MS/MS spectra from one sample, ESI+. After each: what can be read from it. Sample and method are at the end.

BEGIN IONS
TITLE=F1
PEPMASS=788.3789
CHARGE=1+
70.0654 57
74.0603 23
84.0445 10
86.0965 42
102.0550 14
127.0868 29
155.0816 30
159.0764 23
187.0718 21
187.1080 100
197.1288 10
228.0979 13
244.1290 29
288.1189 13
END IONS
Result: By mass alone: 159.0764 C6H11N2O3+, 155.0816 C7H11N2O2+, 127.0868 C6H11N2O+, 102.0550 C4H8NO2+, 86.0965 C5H12N+, 84.0445 C4H6NO+, 74.0603 C3H8NO+, 70.0654 C4H8N+. Possible markers: 86.0965 (leucine or isoleucine immonium), 70.0654 (proline immonium). Formula: undetermined. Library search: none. Retention 2.2 min.

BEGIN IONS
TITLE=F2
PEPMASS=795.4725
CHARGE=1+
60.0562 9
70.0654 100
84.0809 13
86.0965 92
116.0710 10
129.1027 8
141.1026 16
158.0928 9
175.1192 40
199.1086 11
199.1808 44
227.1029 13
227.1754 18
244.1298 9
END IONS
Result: By mass alone: 141.1026 C7H13N2O+, 129.1027 C6H13N2O+, 116.0710 C5H10NO2+, 86.0965 C5H12N+, 84.0809 C5H10N+, 70.0654 C4H8N+. Possible markers: 86.0965 (leucine or isoleucine immonium), 70.0654 (proline immonium). Formula: undetermined. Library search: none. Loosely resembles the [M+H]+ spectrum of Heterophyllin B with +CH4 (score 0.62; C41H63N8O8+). Retention 2.2 min.

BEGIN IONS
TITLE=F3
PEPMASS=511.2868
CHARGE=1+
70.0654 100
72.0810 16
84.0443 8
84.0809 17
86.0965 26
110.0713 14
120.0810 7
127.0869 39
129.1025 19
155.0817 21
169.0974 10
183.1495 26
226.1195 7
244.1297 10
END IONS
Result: Ion formula probably C23H39N6O7+. Another ion of the same compound would help confirm this. Retention 1.7 min.
Peak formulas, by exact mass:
70.0654 C4H8N+
72.0810 C4H10N+
84.0443 C4H6NO+
84.0809 C5H10N+
86.0965 C5H12N+
110.0713 C5H8N3+
120.0810 C8H10N+
127.0869 C6H11N2O+
129.1025 C6H13N2O+
155.0817 C7H11N2O2+
169.0974 C8H13N2O2+
183.1495 C10H19N2O+
226.1195 C10H16N3O3+
244.1297 C10H18N3O4+

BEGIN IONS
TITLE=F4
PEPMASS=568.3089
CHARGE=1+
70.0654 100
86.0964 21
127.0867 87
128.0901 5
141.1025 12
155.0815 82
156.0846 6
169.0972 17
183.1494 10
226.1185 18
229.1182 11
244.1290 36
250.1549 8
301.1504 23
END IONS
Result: C25H42N7O8+; most likely C25H41N7O8 as [M+H]+. No structure assigned. Likely class: Polypeptides. Retention 2.1 min.
Peak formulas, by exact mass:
70.0654 C4H8N+
86.0964 C5H12N+
127.0867 C6H11N2O+
141.1025 C7H13N2O+
155.0815 C7H11N2O2+
169.0972 C8H13N2O2+
183.1494 C10H19N2O+
226.1185 C10H16N3O3+
229.1182 C10H17N2O4+
244.1290 C10H18N3O4+
250.1549 C13H20N3O2+
301.1504 C12H21N4O5+

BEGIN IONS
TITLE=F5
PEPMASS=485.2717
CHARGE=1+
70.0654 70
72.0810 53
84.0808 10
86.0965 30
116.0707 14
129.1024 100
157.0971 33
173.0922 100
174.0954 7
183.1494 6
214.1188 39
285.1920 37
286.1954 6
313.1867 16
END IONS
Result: C21H37N6O7+; most likely C21H36N6O7 as [M+H]+. No structure assigned. Likely class: Polypeptides. Retention 2.1 min.
Peak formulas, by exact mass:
70.0654 C4H8N+
72.0810 C4H10N+
84.0808 C5H10N+
86.0965 C5H12N+
116.0707 C5H10NO2+
129.1024 C6H13N2O+
157.0971 C7H13N2O2+
173.0922 C7H13N2O3+
183.1494 C10H19N2O+
214.1188 C9H16N3O3+
285.1920 C13H25N4O3+
313.1867 C14H25N4O4+
Structure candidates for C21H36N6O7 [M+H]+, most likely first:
CC(C)C(NC(=O)CN)C(=O)NCC(=O)NC(C(=O)N1CCCC1C(=O)NCC(=O)O)C(C)C (in silico): 0.19
none of these: 0.81

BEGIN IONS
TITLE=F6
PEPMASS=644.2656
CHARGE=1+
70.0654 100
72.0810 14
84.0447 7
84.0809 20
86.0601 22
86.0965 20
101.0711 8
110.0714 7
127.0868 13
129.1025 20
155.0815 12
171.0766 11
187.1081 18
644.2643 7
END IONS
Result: By mass alone: 171.0766 C7H11N2O3+, 129.1025 C6H13N2O+, 127.0868 C6H11N2O+, 110.0714 C5H8N3+, 101.0711 C4H9N2O+, 86.0965 C5H12N+, 86.0601 C4H8NO+, 84.0809 C5H10N+, 84.0447 C4H6NO+, 72.0810 C4H10N+, 70.0654 C4H8N+. Possible markers: 86.0965 (leucine or isoleucine immonium), 84.0809 (lysine or pipecolate immonium), 70.0654 (proline immonium). Formula: undetermined. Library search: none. Retention 2.0 min.

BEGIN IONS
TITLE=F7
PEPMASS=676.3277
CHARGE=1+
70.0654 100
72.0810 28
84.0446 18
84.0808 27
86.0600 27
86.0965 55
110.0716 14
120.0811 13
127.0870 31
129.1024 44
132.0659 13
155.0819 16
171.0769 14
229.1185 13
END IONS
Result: By mass alone: 171.0769 C7H11N2O3+, 155.0819 C7H11N2O2+, 132.0659 C5H10NO3+, 129.1024 C6H13N2O+, 127.0870 C6H11N2O+, 120.0811 C8H10N+, 86.0965 C5H12N+, 86.0600 C4H8NO+, 84.0808 C5H10N+, 84.0446 C4H6NO+, 72.0810 C4H10N+, 70.0654 C4H8N+. Possible markers: 86.0965 (leucine or isoleucine immonium), 84.0808 (lysine or pipecolate immonium), 84.0446 (glutamate or glutamine fragment). Formula: undetermined. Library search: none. Retention 2.2 min.

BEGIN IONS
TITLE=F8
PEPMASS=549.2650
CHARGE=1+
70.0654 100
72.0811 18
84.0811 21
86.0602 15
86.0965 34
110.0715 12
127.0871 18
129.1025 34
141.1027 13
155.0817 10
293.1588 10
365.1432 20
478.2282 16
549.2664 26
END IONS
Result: By mass alone: 155.0817 C7H11N2O2+, 141.1027 C7H13N2O+, 129.1025 C6H13N2O+, 127.0871 C6H11N2O+, 86.0965 C5H12N+, 86.0602 C4H8NO+, 84.0811 C5H10N+, 72.0811 C4H10N+, 70.0654 C4H8N+. Possible markers: 86.0965 (leucine or isoleucine immonium), 84.0811 (lysine or pipecolate immonium), 70.0654 (proline immonium). Candidate ion formulas, none certain: C24H41N2O12+, score 0.40. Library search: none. Retention 1.9 min.

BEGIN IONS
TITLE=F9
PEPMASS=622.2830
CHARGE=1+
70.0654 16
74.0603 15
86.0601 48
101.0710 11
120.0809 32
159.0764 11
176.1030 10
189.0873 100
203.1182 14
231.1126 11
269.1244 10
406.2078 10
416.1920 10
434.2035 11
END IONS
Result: By mass alone: 159.0764 C6H11N2O3+, 120.0809 C8H10N+, 101.0710 C4H9N2O+, 86.0601 C4H8NO+, 74.0603 C3H8NO+, 70.0654 C4H8N+. Possible markers: 120.0809 (phenylalanine immonium), 70.0654 (proline immonium). Formula: undetermined. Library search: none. Retention 2.0 min.

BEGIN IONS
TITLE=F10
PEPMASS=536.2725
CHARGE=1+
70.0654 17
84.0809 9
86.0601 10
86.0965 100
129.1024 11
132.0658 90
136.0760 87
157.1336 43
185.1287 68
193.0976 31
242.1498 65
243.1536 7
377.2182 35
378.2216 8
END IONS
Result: Ion formula probably C25H38N5O8+. Retention 2.1 min.
Peak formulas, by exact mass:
70.0654 C4H8N+
84.0809 C5H10N+
86.0601 C4H8NO+
86.0965 C5H12N+
129.1024 C6H13N2O+
132.0658 C5H10NO3+
136.0760 C8H10NO+
157.1336 C8H17N2O+
185.1287 C9H17N2O2+
193.0976 C10H13N2O2+
242.1498 C11H20N3O3+

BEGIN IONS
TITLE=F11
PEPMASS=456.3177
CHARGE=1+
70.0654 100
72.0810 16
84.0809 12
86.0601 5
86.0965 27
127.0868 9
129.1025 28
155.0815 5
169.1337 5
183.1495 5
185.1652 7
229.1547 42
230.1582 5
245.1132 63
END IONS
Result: Ion formula probably C22H42N5O5+. This scan alone may not settle the call. Retention 2.0 min.
Peak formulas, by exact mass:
70.0654 C4H8N+
72.0810 C4H10N+
84.0809 C5H10N+
86.0601 C4H8NO+
86.0965 C5H12N+
127.0868 C6H11N2O+
129.1025 C6H13N2O+
155.0815 C7H11N2O2+
169.1337 C9H17N2O+
183.1495 C10H19N2O+
185.1652 C10H21N2O+
229.1547 C11H21N2O3+
245.1132 C10H17N2O5+

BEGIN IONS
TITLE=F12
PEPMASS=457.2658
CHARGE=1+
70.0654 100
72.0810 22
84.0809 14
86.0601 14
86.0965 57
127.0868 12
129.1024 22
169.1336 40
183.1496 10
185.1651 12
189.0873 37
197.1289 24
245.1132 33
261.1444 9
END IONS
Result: C21H37N4O7+; most likely C21H36N4O7 as [M+H]+. No structure assigned. Retention 2.0 min.
Peak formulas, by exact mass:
70.0654 C4H8N+
72.0810 C4H10N+
84.0809 C5H10N+
86.0601 C4H8NO+
86.0965 C5H12N+
127.0868 C6H11N2O+
129.1024 C6H13N2O+
169.1336 C9H17N2O+
183.1496 C10H19N2O+
185.1651 C10H21N2O+
189.0873 C7H13N2O4+
197.1289 C10H17N2O2+
245.1132 C10H17N2O5+
261.1444 C11H21N2O5+
Structure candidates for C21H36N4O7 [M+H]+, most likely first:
CCC(C)C(NC(=O)C(NC(=O)C1CCCN1)C(C)C)C(=O)NC(CCC(=O)O)C(=O)O (in silico): 0.09
CC(C)CC(NC(=O)C(NC(=O)C1CCCN1)C(C)C)C(=O)NC(CCC(=O)O)C(=O)O (in silico): 0.04
none of these: 0.87

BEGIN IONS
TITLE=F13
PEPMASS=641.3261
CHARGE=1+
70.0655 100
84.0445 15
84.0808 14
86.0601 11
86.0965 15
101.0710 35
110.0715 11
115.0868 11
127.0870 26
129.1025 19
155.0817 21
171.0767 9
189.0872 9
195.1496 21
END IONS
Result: By mass alone: 171.0767 C7H11N2O3+, 155.0817 C7H11N2O2+, 129.1025 C6H13N2O+, 127.0870 C6H11N2O+, 115.0868 C5H11N2O+, 101.0710 C4H9N2O+, 86.0965 C5H12N+, 86.0601 C4H8NO+, 84.0808 C5H10N+, 84.0445 C4H6NO+, 70.0655 C4H8N+. Possible markers: 84.0445 (glutamate or glutamine fragment), 70.0655 (proline immonium). Formula: undetermined. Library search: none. Retention 1.9 min.

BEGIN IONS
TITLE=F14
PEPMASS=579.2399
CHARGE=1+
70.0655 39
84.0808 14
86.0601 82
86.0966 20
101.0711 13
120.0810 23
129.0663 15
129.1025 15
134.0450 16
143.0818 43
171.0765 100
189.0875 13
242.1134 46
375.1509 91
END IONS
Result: C25H35N6O10+; most likely C25H34N6O10 as [M+H]+. No structure assigned. Likely class: Carboxylic acids and derivatives. Retention 2.0 min.
Peak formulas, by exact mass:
70.0655 C4H8N+
84.0808 C5H10N+
86.0601 C4H8NO+
86.0966 C5H12N+
101.0711 C4H9N2O+
120.0810 C8H10N+
129.0663 C5H9N2O2+
129.1025 C6H13N2O+
134.0450 C4H8NO4+
143.0818 C6H11N2O2+
171.0765 C7H11N2O3+
189.0875 C7H13N2O4+
242.1134 C10H16N3O4+
375.1509 C14H23N4O8+
Structure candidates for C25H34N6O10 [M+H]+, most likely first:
CC(NC(=O)CNC(=O)C1CC(O)CN1C(=O)C(Cc1ccccc1)NC(=O)CN)C(=O)NC(CC(=O)O)C(=O)O (in silico): 0.21
none of these: 0.79

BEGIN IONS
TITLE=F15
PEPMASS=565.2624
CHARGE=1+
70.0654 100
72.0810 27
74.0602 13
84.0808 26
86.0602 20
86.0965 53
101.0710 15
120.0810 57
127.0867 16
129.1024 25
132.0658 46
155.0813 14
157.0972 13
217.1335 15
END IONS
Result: By mass alone: 132.0658 C5H10NO3+, 129.1024 C6H13N2O+, 127.0867 C6H11N2O+, 120.0810 C8H10N+, 101.0710 C4H9N2O+, 86.0965 C5H12N+, 86.0602 C4H8NO+, 84.0808 C5H10N+, 74.0602 C3H8NO+, 72.0810 C4H10N+, 70.0654 C4H8N+. Possible markers: 120.0810 (phenylalanine immonium), 86.0965 (leucine or isoleucine immonium), 84.0808 (lysine or pipecolate immonium). Candidate ion formulas, none certain: C24H41N2O13+, score 0.09. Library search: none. Retention 2.2 min.

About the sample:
Organism or sample type: Clostridium sporogenes
Acquired on: Q Exactive
Preparation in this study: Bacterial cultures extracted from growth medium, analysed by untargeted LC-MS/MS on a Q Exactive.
Treatment: bile acids added
Time: 72 h
Material: bacterial culture
Strain: G000007625 | Clostridium sporogenes ATCC 15579
Project: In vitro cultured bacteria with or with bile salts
